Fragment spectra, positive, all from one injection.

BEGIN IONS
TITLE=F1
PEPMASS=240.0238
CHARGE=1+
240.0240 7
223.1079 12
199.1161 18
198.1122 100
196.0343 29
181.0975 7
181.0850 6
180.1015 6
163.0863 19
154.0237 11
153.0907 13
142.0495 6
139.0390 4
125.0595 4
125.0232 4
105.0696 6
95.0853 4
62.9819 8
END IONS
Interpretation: Mass differences fit CO2 to 196.0343, C3H2O3 to 154.0237. Formula: undetermined. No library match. RT 1.3 min.

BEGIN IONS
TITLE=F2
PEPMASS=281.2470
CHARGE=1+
263.2366 20 C18H31O+ loss of H2O
258.0348 61
245.2261 28 C18H29+ loss of 2 H2O
240.0243 100
214.0451 34
196.0340 17
147.1165 16 C11H15+
133.1012 15 C10H13+
111.1166 24 C8H15+
109.1011 24 C8H13+
97.1011 40 C7H13+
95.0854 37 C7H11+
83.0854 42 C6H11+
81.0698 32 C6H9+
69.0698 43 C5H9+
67.0542 15 C5H7+
57.0701 17 C4H9+
55.0545 16 C4H7+
END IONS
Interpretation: Ion formula C18H33O2+; adduct and structure open. (p = 1.00). RT 1.2 min.

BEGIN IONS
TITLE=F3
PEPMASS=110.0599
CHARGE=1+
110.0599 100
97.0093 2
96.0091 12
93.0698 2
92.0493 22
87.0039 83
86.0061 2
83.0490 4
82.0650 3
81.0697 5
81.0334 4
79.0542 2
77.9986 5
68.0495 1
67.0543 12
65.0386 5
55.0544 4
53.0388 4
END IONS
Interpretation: Likely formula C6H7NO ([M+H]+, ion C6H8NO+). RT 1.2 min.

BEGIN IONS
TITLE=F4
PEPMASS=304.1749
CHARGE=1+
287.0162 6
286.0212 2
275.0179 10
274.0220 2
257.0053 2
215.0815 3
190.0497 5
176.0702 2
172.0390 9
163.0865 2
158.0600 3
146.0598 3
144.0443 2
130.0650 2
118.0650 2
114.0628 3
113.0595 100 C6H9O2+
69.0335 4
END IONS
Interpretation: [M+NH4]+ of C14H22O6, probably C=C(C)C(=O)OCCOCCOCCOC(=O)C(=C)C. (p = 0.72). RT 1.3 min.
Structure candidates for C14H22O6 [M+NH4]+, most likely first: 72% C=C(C)C(=O)OCCOCCOCCOC(=O)C(=C)C | 28% other

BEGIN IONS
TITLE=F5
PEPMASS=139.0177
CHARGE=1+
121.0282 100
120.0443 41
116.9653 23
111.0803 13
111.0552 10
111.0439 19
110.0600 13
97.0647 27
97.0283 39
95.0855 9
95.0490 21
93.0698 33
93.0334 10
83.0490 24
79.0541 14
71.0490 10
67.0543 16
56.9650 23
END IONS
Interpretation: Formula: undetermined. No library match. RT 1.3 min.

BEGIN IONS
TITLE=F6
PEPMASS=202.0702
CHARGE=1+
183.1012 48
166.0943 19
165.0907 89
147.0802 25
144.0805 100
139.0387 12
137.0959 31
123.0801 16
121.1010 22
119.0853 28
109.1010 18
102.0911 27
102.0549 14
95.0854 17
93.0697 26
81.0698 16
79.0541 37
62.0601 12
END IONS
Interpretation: Tentative composition C8H12NO5+. This scan alone may not settle the call. Some main peaks are unassigned, so the spectrum may be mixed. RT 1.3 min.

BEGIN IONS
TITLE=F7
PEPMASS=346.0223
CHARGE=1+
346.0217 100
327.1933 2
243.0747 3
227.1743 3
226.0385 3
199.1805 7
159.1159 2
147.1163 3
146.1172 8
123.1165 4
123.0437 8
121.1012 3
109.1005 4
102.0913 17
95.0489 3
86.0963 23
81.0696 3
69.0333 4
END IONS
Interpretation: By mass alone: 123.1165 C9H15+, 123.0437 C7H7O2+, 121.1012 C9H13+, 109.1005 C8H13+, 102.0913 C5H12NO+, 95.0489 C6H7O+, 86.0963 C5H12N+, 81.0696 C6H9+, 69.0333 C4H5O+. Often a marker: 86.0963 (leucine or isoleucine immonium); isomers are possible. Formula: undetermined. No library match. RT 1.3 min.

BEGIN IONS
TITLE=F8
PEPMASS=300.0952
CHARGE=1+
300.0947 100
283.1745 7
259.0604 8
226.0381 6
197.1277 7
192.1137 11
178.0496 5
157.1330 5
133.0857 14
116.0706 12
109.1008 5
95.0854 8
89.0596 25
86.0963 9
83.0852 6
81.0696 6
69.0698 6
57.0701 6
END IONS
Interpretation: By mass alone: 133.0857 C6H13O3+, 116.0706 C5H10NO2+, 109.1008 C8H13+, 95.0854 C7H11+, 89.0596 C4H9O2+, 86.0963 C5H12N+, 83.0852 C6H11+, 81.0696 C6H9+, 69.0698 C5H9+, 57.0701 C4H9+. Often a marker: 133.0857 (polyethylene glycol unit), 89.0596 (polyethylene glycol unit), 86.0963 (leucine or isoleucine immonium); isomers are possible. Formula: undetermined. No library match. RT 1.3 min.

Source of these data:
Species: Alternaria
Mass spectrometer: Q Exactive
Preparation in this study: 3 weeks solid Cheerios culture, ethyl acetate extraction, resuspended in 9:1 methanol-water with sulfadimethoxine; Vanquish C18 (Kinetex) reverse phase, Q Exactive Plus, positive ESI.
Time: 3 weeks
Method: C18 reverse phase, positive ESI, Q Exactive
Material: fungal culture extract
Extract: ethyl acetate
Title: Chemical and Genetic Fungal Diversity
Keywords: LCMS, ALTERNARIA
